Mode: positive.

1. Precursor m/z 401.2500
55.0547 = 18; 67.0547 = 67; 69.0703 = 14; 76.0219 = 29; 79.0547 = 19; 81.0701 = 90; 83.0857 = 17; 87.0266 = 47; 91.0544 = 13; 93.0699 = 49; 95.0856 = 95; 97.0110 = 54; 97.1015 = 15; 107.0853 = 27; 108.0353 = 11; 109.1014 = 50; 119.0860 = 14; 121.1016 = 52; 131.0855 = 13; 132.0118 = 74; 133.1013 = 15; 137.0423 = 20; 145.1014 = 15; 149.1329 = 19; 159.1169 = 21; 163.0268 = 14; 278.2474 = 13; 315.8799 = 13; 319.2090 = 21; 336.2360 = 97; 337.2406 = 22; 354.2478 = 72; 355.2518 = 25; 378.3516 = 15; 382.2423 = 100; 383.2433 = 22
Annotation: Small ions: 159.1169 C12H15+, 121.1016 C9H13+, 109.1014 C8H13+, 107.0853 C8H11+, 95.0856 C7H11+, 93.0699 C7H9+, 81.0701 C6H9+, 67.0547 C5H7+. No formula scored well. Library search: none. It comes off at 319 s.

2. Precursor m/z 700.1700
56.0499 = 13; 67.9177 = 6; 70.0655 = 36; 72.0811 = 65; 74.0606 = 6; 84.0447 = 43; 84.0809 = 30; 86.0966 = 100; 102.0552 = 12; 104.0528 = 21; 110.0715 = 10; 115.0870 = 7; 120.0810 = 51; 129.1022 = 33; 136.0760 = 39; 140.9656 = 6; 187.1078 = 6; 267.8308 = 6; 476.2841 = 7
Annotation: Small ions: 136.0760 C8H10NO+, 120.0810 C8H10N+, 86.0966 C5H12N+, 84.0809 C5H10N+, 84.0447 C4H6NO+, 72.0811 C4H10N+, 70.0655 C4H8N+, 56.0499 C3H6N+. No formula scored well. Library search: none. It comes off at 320 s.

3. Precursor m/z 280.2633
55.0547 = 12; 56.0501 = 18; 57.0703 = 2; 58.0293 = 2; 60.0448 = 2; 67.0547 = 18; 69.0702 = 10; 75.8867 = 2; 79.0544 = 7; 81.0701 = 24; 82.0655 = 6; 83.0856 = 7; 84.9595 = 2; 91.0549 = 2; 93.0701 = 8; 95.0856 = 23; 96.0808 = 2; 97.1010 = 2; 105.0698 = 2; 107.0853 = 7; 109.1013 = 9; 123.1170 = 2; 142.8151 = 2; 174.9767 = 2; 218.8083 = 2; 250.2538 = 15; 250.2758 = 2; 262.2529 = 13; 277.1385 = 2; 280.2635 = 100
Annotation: Precursor loses H2O to 262.2529, CH2O to 250.2538. Tentatively the lipid SPB 18:2;O2 (C18H35NO2, [M+H-H2O]+). It comes off at 322 s.

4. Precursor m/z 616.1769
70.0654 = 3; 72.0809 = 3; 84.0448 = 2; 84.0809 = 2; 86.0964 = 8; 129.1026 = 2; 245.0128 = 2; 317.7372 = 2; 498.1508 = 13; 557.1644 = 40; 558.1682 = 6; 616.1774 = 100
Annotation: Small ions: 86.0964 C5H12N+, 84.0809 C5H10N+, 72.0809 C4H10N+, 70.0654 C4H8N+. No formula scored well. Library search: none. It comes off at 324 s.

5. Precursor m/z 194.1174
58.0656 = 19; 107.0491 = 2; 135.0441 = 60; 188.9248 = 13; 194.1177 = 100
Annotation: Precursor loses C3H9N to 135.0441. [M]+ of C11H16NO2; a weak lead is (4-carboxyphenyl)methyl-trimethylazanium, C[N+](C)(C)Cc1ccc(C(=O)O)cc1 or something close to it. Class: Benzene and substituted derivatives. It comes off at 327 s.
Possible structures for C11H16NO2 [M]+ (probability): (4-carboxyphenyl)methyl-trimethylazanium, C[N+](C)(C)Cc1ccc(C(=O)O)cc1 (39%) | (3-carboxyphenyl)methyl-trimethylazanium, C[N+](C)(C)Cc1cccc(C(=O)O)c1 (3%) | not listed (58%)

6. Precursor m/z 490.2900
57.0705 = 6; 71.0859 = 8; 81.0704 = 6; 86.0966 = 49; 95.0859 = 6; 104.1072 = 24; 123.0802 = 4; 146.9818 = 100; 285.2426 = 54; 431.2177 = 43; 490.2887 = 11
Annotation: Precursor loses C3H9N to 431.2177. Tentatively the lipid LPC 14:0 (C22H46NO7P, [M+Na]+). It comes off at 330 s.

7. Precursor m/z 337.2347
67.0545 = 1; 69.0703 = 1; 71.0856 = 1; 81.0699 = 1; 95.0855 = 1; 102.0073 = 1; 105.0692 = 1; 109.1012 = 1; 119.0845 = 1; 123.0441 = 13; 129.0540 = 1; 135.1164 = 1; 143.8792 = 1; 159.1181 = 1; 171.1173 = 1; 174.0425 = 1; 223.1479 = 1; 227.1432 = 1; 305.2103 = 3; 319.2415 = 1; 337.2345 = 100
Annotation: Ion formula C18H34NaO4+; adduct and structure open. This scan alone may not settle the call. It comes off at 331 s.
Possible structures for C18H34O4 [M+Na]+ (probability): Dibutyl sebacate, CCCCOC(=O)CCCCCCCCC(=O)OCCCC (22%) | not listed (78%)

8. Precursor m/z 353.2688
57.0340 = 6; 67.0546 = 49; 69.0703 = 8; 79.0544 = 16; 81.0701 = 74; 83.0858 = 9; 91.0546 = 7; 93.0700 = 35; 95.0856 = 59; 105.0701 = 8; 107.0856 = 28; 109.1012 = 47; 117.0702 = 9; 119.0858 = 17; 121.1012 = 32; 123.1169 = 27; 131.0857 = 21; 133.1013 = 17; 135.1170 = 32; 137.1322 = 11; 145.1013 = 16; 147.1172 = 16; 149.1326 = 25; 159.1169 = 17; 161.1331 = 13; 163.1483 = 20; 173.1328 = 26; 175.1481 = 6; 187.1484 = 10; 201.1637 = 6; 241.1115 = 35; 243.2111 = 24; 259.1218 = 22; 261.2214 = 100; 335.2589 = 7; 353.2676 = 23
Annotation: Tentatively the lipid MG 18:3 (C21H36O4, [M+H]+). It comes off at 332 s.

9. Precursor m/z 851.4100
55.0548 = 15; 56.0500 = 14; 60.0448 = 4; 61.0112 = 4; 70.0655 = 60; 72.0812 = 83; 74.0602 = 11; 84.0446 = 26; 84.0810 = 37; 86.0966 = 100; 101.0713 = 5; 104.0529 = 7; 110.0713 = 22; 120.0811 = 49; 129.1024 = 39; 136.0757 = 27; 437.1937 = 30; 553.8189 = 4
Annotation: Small ions: 136.0757 C8H10NO+, 120.0811 C8H10N+, 110.0713 C5H8N3+, 86.0966 C5H12N+, 84.0810 C5H10N+, 84.0446 C4H6NO+, 72.0812 C4H10N+, 70.0655 C4H8N+. No formula scored well. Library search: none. It comes off at 334 s.

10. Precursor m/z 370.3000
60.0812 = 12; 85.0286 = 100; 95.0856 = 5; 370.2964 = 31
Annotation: Small ions: 85.0286 C4H5O2+, 60.0812 C3H10N+. No formula scored well. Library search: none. It comes off at 335 s.

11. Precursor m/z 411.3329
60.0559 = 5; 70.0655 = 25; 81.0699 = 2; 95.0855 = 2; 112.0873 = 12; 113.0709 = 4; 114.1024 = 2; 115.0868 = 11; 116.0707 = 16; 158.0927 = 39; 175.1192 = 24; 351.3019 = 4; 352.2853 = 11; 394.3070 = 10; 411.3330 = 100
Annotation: Precursor loses NH3 to 394.3070. Tentatively the lipid FA 16:1 amide of arginine (C22H42N4O3, [M+H]+). It comes off at 335 s.

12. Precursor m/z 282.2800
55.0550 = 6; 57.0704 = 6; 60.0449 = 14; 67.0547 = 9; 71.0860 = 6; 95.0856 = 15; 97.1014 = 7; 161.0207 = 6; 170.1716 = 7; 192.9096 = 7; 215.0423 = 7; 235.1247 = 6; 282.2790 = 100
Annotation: Ion formula probably C18H36NO+. It comes off at 336 s.

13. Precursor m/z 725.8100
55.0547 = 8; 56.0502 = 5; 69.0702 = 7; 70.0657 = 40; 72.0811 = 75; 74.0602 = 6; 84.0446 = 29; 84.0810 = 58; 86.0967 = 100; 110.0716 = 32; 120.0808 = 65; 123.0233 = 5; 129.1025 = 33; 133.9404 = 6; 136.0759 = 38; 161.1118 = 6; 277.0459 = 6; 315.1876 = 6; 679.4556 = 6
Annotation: Small ions: 136.0759 C8H10NO+, 120.0808 C8H10N+, 110.0716 C5H8N3+, 86.0967 C5H12N+, 84.0810 C5H10N+, 84.0446 C4H6NO+, 72.0811 C4H10N+, 70.0657 C4H8N+. No formula scored well. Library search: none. It comes off at 337 s.

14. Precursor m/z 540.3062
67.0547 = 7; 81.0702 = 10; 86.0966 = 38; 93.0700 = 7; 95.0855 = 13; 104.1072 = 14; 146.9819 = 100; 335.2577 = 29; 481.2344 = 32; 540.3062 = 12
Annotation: Precursor loses C3H9N to 481.2344. Tentatively the lipid LPC 18:3 (C26H48NO7P, [M+Na]+). It comes off at 337 s.

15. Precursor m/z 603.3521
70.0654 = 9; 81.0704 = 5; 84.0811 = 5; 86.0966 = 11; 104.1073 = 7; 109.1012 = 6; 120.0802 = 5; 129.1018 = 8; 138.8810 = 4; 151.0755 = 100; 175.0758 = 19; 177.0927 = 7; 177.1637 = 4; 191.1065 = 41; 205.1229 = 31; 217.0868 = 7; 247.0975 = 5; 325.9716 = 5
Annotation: Small ions: 120.0802 C8H10N+, 109.1012 C8H13+, 104.1073 C5H14NO+, 86.0966 C5H12N+, 70.0654 C4H8N+. No formula scored well. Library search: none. It comes off at 338 s.

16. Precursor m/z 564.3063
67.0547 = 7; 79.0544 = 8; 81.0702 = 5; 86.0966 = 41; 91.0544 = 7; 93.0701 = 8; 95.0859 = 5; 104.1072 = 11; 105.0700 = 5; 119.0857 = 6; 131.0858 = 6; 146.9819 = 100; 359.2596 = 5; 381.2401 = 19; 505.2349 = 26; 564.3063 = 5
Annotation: Precursor loses C3H9N to 505.2349. Probably LPC 20:5, C28H48NO7P, as [M+Na]+. It comes off at 339 s.

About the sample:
Species: Mus musculus
Instrument: Q Exactive
Study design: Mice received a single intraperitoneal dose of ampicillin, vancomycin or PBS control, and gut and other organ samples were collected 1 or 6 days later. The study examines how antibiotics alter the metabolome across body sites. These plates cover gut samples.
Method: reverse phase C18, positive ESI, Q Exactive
Extract: methanol-water (1:1)
Data set: ABX 3D Mouse Plates 1-16
Repository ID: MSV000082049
